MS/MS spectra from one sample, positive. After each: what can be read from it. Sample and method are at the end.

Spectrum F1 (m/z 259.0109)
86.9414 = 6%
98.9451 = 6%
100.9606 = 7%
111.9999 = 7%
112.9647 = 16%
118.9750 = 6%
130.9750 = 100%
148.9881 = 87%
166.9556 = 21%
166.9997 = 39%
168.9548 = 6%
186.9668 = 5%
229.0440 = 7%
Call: Likely inorganic or metal-containing ion. A better scan would help confirm this. Elutes at 4.3 min.

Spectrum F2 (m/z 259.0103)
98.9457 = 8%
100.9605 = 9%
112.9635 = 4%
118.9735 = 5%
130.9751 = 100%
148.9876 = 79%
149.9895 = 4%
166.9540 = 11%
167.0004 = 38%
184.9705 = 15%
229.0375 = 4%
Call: Likely inorganic or metal-containing ion. A better scan would help confirm this. Elutes at 4.5 min.

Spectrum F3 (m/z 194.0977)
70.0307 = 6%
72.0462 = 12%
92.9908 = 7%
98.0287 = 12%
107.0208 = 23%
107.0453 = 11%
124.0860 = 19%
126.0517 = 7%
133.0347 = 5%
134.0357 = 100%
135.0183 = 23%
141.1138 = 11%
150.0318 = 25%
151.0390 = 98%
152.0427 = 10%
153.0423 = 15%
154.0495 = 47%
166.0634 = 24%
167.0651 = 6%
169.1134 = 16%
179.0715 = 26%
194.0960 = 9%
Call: No confident formula. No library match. Elutes at 4.4 min.

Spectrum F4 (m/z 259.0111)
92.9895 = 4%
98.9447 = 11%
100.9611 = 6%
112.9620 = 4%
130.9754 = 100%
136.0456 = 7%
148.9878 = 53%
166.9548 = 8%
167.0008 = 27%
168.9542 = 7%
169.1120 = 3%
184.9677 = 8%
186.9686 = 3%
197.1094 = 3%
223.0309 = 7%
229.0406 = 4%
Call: Likely inorganic or metal-containing ion. A better scan would help confirm this. Elutes at 4.3 min.

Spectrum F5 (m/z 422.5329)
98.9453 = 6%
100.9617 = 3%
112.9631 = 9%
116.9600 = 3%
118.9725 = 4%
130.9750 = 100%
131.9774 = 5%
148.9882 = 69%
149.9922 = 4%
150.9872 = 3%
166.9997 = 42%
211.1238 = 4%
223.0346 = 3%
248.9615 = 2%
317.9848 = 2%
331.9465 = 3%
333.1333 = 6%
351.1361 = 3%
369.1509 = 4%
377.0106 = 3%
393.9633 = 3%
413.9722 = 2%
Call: Likely inorganic or metal-containing ion. Elutes at 4.3 min.

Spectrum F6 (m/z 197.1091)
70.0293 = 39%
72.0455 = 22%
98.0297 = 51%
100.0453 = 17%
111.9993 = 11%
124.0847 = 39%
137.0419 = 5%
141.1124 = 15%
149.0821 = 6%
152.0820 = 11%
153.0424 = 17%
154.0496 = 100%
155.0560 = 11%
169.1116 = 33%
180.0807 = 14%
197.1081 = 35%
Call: No confident formula. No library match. Elutes at 4.7 min.

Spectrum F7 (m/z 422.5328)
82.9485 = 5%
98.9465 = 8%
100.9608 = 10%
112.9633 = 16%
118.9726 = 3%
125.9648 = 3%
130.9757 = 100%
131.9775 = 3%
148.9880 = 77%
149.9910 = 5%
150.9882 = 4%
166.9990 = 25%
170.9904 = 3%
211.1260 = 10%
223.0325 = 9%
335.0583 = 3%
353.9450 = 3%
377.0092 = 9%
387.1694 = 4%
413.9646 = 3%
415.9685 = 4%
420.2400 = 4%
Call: Likely inorganic or metal-containing ion. Elutes at 4.3 min.

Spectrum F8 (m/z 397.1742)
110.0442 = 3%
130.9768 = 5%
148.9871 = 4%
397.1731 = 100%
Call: Best ion formula, uncertain: C20H26N2NaO5+. A better scan would help confirm this. Elutes at 4.6 min.

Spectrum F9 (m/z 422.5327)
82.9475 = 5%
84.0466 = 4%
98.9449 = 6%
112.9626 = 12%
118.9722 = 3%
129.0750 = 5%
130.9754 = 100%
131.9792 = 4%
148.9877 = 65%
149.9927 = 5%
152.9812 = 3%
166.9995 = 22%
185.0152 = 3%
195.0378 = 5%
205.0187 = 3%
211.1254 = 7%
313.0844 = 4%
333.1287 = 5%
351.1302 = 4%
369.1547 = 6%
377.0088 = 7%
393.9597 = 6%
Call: Likely inorganic or metal-containing ion. Elutes at 4.3 min.

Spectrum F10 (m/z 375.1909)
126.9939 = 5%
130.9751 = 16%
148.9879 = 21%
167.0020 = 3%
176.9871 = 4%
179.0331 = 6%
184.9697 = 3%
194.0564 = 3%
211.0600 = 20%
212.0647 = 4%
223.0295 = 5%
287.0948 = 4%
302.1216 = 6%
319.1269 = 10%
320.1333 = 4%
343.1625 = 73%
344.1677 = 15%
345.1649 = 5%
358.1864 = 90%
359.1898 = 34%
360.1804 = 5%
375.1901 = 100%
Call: Best ion formula, uncertain: C20H27N2O5+. This ion alone may not settle the call. Elutes at 4.6 min.

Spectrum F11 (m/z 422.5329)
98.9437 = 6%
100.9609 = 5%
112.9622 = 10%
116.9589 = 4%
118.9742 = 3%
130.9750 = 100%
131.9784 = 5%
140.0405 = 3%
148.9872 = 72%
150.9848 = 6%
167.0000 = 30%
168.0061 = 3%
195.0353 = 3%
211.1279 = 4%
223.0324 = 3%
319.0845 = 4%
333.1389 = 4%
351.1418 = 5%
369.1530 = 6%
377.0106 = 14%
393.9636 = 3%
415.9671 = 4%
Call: Likely inorganic or metal-containing ion. Elutes at 4.3 min.

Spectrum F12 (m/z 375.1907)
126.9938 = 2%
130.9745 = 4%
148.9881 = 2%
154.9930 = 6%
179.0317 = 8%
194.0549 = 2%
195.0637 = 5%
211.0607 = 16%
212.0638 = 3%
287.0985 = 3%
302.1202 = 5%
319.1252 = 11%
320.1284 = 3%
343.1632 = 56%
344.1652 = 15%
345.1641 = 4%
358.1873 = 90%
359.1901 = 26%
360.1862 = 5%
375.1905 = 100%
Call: Best ion formula, uncertain: C20H27N2O5+. This ion alone may not settle the call. Elutes at 4.6 min.

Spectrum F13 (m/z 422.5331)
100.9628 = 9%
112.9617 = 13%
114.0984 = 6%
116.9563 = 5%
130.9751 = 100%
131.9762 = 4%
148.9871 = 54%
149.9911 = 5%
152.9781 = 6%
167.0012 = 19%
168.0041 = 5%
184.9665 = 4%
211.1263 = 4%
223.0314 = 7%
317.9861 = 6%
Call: Likely inorganic or metal-containing ion. Elutes at 4.9 min.

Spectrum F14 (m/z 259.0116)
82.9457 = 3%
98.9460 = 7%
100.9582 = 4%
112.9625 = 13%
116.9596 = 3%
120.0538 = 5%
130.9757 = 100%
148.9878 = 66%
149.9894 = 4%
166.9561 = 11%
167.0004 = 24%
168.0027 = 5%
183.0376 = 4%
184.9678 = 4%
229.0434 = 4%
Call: Likely inorganic or metal-containing ion. A better scan would help confirm this. Elutes at 4.4 min.

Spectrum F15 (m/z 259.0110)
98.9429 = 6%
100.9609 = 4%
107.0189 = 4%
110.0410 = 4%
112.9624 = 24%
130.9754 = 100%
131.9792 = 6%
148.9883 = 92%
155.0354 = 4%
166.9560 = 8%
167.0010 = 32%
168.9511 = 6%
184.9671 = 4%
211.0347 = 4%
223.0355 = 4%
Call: Likely inorganic or metal-containing ion. A better scan would help confirm this. Elutes at 4.3 min.

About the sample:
Source given for the study: Skin microbe isolates
Mass spectrometer: impact HD
Preparation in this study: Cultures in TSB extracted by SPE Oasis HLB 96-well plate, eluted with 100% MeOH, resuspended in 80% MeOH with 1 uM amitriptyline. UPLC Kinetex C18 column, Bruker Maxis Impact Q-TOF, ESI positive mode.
Medium: TSB
Material: culture extract of skin isolate
Extract: SPE HLB, 100% MeOH elution
Setting: human skin isolate
Study: Human Skin Microbiome Isolates
